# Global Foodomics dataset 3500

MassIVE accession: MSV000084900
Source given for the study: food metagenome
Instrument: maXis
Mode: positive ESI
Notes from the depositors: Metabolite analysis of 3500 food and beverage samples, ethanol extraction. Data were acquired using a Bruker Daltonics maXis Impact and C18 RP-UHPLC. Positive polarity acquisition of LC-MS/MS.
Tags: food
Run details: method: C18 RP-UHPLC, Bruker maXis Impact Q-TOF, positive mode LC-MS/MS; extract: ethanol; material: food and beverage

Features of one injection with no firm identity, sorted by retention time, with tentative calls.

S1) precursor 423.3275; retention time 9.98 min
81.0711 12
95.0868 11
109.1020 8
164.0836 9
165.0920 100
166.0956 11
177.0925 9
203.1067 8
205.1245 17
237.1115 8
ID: Ion formula probably C29H43O2+. Likely class: Prenol lipids. Estimated probability 0.69.
Possible structures (probability): Vatiquinone, CC(C)=CCCC(C)=CCCC(C)=CCCC(C)(O)CCC1=C(C)C(=O)C(C)=C(C)C1=O as [M+H-H2O]+: 0.07 | CC(C=CC1C(C)CCCC1(C)C)=CC=CC1(C)CCc2c(C)c(O)c(C)c(C)c2O1 as [M+H]+: 0.06 | CC(C)=CCCC(C)=CCCC(C)=CC=CC1(C)CCc2c(C)c(O)c(C)c(C)c2O1 as [M+H]+ (in silico): 0.04 | something else: 0.83
Assigned peaks: 205.1245 C13H17O2+ | 177.0925 C11H13O2+ | 165.0920 C10H13O2+ | 109.1020 C8H13+ | 95.0868 C7H11+ | 81.0711 C6H9+

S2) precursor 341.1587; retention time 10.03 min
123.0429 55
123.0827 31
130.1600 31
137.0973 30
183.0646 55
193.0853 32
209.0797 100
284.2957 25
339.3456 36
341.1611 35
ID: Ion formula probably C15H26NaO7+. This ion alone may not settle the call. Estimated probability 0.72.
Assigned peaks: 341.1611 C15H26NaO7+ precursor | 193.0853 C9H14NaO3+ (C6H12O4 lost) | 183.0646 C7H12NaO4+ (C8H14O3 lost) | 137.0973 C9H13O+

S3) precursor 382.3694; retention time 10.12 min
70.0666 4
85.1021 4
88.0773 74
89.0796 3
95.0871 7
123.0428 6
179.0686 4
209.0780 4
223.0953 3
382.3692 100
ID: Ion formula probably C24H48NO2+. This scan alone may not settle the call. Estimated probability 0.77.
Assigned peaks: 382.3692 C24H48NO2+ precursor | 95.0871 C7H11+ | 88.0773 C4H10NO+ | 85.1021 C6H13+ | 70.0666 C4H8N+

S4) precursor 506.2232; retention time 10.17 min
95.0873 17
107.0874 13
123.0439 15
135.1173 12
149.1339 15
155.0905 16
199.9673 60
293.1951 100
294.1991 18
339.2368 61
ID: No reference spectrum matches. Formula: undetermined. Low-mass fragments fit 149.1339 C11H17+, 107.0874 C8H11+, 95.0873 C7H11+.

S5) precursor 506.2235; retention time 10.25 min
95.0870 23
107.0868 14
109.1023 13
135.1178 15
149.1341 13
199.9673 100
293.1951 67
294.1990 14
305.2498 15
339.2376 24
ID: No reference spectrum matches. Tentative formulas, best first: C26H36NO7S+ (score 0.09, explains 92%). Low-mass fragments fit 149.1341 C11H17+, 135.1178 C10H15+, 109.1023 C8H13+, 107.0868 C8H11+, 95.0870 C7H11+.

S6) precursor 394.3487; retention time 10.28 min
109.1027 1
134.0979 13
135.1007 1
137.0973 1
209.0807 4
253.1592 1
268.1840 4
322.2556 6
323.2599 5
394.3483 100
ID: Tentatively DODPA, CC(C)(C)CC(C)(C)c1ccc(Nc2ccc(C(C)(C)CC(C)(C)C)cc2)cc1 (C28H43N, [M+H]+). Likely class: Benzene and substituted derivatives. Estimated probability 0.66.
Possible structures for C28H43N [M+H]+ (probability): DODPA, CC(C)(C)CC(C)(C)c1ccc(Nc2ccc(C(C)(C)CC(C)(C)C)cc2)cc1: 0.66 | CCCCCC(C)(C)c1ccc(Nc2ccc(C(C)(C)CCCCC)cc2)cc1: 0.05 | something else: 0.29
Assigned peaks: 394.3483 C28H44N+ precursor | 322.2556 C23H32N+ (C5H12 lost) | 134.0979 C9H12N+ | 109.1027 C8H13+

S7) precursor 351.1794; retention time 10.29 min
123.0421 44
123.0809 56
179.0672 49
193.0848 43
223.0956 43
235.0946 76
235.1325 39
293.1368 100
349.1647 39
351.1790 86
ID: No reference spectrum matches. Formula: undetermined.

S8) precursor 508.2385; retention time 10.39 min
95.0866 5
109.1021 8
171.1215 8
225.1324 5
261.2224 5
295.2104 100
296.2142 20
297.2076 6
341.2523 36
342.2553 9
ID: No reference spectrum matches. Formula: undetermined. Low-mass fragments fit 109.1021 C8H13+, 95.0866 C7H11+.

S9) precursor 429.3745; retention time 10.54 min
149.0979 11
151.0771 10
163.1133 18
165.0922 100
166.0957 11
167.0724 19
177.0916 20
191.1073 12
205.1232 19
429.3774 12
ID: Ion formula probably C29H49O2+. Estimated probability 0.58.
Possible structures (probability): Cc1c(C)c2c(c(C)c1O)C=CC(C)(CCCC(C)CCCC(C)CCCC(C)C)O2 as [M+H]+: 0.30 | Tocopherylquinone, CC1=C(C)C(=O)C(CCC(C)(O)CCCC(C)CCCC(C)CCCC(C)C)=C(C)C1=O as [M+H-H2O]+: 0.07 | something else: 0.63
Assigned peaks: 429.3774 C29H49O2+ precursor | 205.1232 C13H17O2+ | 191.1073 C12H15O2+ | 177.0916 C11H13O2+ | 165.0922 C10H13O2+ | 163.1133 C11H15O+ | 151.0771 C9H11O2+ | 149.0979 C10H13O+

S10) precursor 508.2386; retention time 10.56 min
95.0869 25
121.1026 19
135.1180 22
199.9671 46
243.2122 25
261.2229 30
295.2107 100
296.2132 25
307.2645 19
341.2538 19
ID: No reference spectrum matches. Tentative formulas, best first: C26H38NO7S+ (score 0.31, explains 95%). Low-mass fragments fit 135.1180 C10H15+, 121.1026 C9H13+, 95.0869 C7H11+.

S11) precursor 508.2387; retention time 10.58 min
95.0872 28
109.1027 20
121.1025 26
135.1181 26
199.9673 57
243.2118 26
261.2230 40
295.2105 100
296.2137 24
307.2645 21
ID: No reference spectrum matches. Tentative formulas, best first: C26H38NO7S+ (score 0.24, explains 95%). Low-mass fragments fit 135.1181 C10H15+, 121.1025 C9H13+, 109.1027 C8H13+, 95.0872 C7H11+.

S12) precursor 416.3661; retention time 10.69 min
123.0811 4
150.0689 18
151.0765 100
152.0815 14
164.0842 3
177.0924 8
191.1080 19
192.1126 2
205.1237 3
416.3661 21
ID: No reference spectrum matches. Tentative formulas, best first: C26H46N3O+ (score 0.15, explains 72%); C24H51NO2P+ (score 0.09, explains 82%).

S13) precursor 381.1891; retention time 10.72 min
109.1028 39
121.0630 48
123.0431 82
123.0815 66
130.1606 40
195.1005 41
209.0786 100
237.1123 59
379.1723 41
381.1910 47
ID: Ion formula probably C20H29O7+. The call may need more than this one scan.

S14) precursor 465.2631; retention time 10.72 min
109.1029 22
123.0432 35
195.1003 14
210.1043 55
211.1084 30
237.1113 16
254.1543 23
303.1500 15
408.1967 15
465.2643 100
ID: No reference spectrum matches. Formula: undetermined. Low-mass fragments fit 109.1029 C8H13+.

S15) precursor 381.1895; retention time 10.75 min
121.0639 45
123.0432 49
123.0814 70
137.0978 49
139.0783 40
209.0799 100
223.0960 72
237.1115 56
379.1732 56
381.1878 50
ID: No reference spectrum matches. Formula: undetermined. Low-mass fragments fit 137.0978 C9H13O+.

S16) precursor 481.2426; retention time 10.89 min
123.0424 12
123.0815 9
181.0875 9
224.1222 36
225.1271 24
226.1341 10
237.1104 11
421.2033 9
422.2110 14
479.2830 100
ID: Ion formula probably C23H38NaO9+. Some main peaks are unassigned, so the spectrum may be mixed.

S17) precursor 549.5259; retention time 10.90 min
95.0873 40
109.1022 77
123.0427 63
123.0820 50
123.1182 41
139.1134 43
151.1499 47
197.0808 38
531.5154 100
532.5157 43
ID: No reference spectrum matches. Formula: undetermined. Low-mass fragments fit 151.1499 C11H19+, 123.1182 C9H15+, 109.1022 C8H13+, 95.0873 C7H11+.

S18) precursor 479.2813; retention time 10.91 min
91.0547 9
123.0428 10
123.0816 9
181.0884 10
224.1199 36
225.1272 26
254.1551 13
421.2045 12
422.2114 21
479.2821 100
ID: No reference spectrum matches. Formula: undetermined. Low-mass fragments fit 91.0547 C7H7+. Commonly read as 91.0547 (benzyl or tropylium), though other structures fit.

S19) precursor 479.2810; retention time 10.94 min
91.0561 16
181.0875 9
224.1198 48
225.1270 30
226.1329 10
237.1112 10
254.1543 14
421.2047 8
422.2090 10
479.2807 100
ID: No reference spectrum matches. Formula: undetermined. Low-mass fragments fit 91.0561 C7H7+. Commonly read as 91.0561 (benzyl or tropylium), though other structures fit.

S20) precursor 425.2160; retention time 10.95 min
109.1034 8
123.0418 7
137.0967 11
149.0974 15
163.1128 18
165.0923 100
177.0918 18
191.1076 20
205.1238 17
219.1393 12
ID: C20H34NaO8+; most likely C20H34O8 as [M+Na]+. No structure assigned. This scan alone may not settle the call. Estimated probability 0.83.
Assigned peaks: 219.1393 C14H19O2+ | 205.1238 C13H17O2+ | 191.1076 C12H15O2+ | 177.0918 C11H13O2+ | 165.0923 C10H13O2+ | 163.1128 C11H15O+ | 149.0974 C10H13O+ | 137.0967 C9H13O+

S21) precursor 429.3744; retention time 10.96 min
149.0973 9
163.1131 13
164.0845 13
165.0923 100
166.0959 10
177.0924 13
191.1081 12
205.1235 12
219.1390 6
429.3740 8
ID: C29H49O2+; most likely C29H48O2 as [M+H]+. No structure assigned. Likely class: Prenol lipids. Estimated probability 0.74.
Possible structures for C29H48O2 [M+H]+ (probability): C=C(C)CCCC(C)CCCC(C)CCCC1(C)CCc2c(C)c(O)c(C)c(C)c2O1: 0.30 | C=C(C)C(CCC(C)CCCC(C)C)CCC1(C)CCc2c(C)c(O)c(C)c(C)c2O1: 0.03 | something else: 0.67
Assigned peaks: 429.3740 C29H49O2+ precursor | 219.1390 C14H19O2+ | 205.1235 C13H17O2+ | 191.1081 C12H15O2+ | 177.0924 C11H13O2+ | 165.0923 C10H13O2+ | 164.0845 C10H12O2+• | 163.1131 C11H15O+ | 149.0973 C10H13O+

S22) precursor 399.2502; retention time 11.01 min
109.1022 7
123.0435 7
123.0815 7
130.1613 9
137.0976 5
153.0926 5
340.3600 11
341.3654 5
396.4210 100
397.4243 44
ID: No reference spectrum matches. Formula: undetermined. Low-mass fragments fit 130.1613 C8H20N+, 109.1022 C8H13+.

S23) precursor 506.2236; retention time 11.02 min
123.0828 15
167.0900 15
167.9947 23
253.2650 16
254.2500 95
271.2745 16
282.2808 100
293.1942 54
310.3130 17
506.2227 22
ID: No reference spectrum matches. Formula: undetermined.

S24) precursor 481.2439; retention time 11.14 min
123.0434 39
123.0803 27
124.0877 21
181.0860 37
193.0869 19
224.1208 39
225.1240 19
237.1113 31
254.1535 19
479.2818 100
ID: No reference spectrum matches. Formula: undetermined. Low-mass fragments fit 124.0877 C6H10N3+.

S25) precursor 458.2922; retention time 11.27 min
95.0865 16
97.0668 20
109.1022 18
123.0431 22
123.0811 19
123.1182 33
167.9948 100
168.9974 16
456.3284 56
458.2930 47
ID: Ion formula probably C27H40NO5+. The call may need more than this one scan. Estimated probability 0.56.
Assigned peaks: 458.2930 C27H40NO5+ precursor | 123.1182 C9H15+ | 109.1022 C8H13+ | 97.0668 C6H9O+ | 95.0865 C7H11+

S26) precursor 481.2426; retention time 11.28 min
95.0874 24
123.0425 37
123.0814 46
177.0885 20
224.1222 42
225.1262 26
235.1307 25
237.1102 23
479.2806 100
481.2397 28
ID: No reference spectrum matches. Formula: undetermined. Low-mass fragments fit 95.0874 C7H11+.

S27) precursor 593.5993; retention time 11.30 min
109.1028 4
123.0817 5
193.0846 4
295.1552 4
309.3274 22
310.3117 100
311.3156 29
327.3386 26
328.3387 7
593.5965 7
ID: Likely CCCCCCCCCCCCCCCCCC(=O)NCCNC(=O)CCCCCCCCCCCCCCCCC or a close isomer (C38H76N2O2, [M+H]+). Likely class: Fatty Acyls. Estimated probability 0.72.
Possible structures for C38H76N2O2 [M+H]+ (probability): CCCCCCCCCCCCCCCCCC(=O)NCCNC(=O)CCCCCCCCCCCCCCCCC: 0.72 | something else: 0.28
Assigned peaks: 327.3386 C20H43N2O+ | 310.3117 C20H40NO+ | 309.3274 C20H41N2+ | 109.1028 C8H13+

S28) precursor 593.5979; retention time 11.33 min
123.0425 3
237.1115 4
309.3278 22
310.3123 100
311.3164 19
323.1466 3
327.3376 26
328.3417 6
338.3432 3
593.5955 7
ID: Likely CCCCCCCCCCCCCCCCCC(=O)NCCNC(=O)CCCCCCCCCCCCCCCCC or a close isomer (C38H76N2O2, [M+H]+). Likely class: Fatty Acyls. Estimated probability 0.73.
Possible structures for C38H76N2O2 [M+H]+ (probability): CCCCCCCCCCCCCCCCCC(=O)NCCNC(=O)CCCCCCCCCCCCCCCCC: 0.73 | something else: 0.27
Assigned peaks: 310.3123 C20H40NO+ | 309.3278 C20H41N2+

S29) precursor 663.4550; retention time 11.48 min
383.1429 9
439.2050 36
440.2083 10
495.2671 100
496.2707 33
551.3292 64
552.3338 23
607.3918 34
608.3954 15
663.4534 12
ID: Ion formula probably C42H64O4P+. This ion alone may not settle the call.

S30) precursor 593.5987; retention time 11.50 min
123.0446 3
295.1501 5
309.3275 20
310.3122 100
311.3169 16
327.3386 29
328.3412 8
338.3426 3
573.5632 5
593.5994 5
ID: Likely CCCCCCCCCCCCCCCCCC(=O)NCCNC(=O)CCCCCCCCCCCCCCCCC or a close isomer (C38H76N2O2, [M+H]+). Likely class: Fatty Acyls. Estimated probability 0.72.
Possible structures for C38H76N2O2 [M+H]+ (probability): CCCCCCCCCCCCCCCCCC(=O)NCCNC(=O)CCCCCCCCCCCCCCCCC: 0.72 | something else: 0.28
Assigned peaks: 593.5994 C38H77N2O2+ precursor | 327.3386 C20H43N2O+ | 310.3122 C20H40NO+ | 309.3275 C20H41N2+

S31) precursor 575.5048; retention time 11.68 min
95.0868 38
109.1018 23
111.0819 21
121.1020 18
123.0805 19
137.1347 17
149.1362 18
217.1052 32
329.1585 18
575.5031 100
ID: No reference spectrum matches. Formula: undetermined. Low-mass fragments fit 137.1347 C10H17+, 121.1020 C9H13+, 111.0819 C7H11O+, 109.1018 C8H13+, 95.0868 C7H11+.

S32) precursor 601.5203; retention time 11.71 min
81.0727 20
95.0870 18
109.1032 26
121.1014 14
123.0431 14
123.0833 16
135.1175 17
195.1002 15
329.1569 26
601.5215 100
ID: Ion formula probably C39H69O4+.

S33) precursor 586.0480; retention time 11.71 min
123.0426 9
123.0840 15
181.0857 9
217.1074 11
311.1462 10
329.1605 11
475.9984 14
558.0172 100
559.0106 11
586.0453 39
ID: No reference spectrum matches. Tentative formulas, best first: C15H23N3NaO16P2+ (score 0.09, explains 89%).

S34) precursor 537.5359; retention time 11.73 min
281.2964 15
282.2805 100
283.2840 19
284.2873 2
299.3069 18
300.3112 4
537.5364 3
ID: Tentatively N-[2-(hexadecanoylamino)ethyl]hexadecanamide, CCCCCCCCCCCCCCCC(=O)NCCNC(=O)CCCCCCCCCCCCCCC or a related isomer (C34H68N2O2, [M+H]+). Likely class: Fatty Acyls. Estimated probability 0.68.
Possible structures for C34H68N2O2 [M+H]+ (probability): N-[2-(hexadecanoylamino)ethyl]hexadecanamide, CCCCCCCCCCCCCCCC(=O)NCCNC(=O)CCCCCCCCCCCCCCC: 0.68 | something else: 0.32
Assigned peaks: 537.5364 C34H69N2O2+ precursor | 299.3069 C18H39N2O+ | 282.2805 C18H36NO+ | 281.2964 C18H37N2+
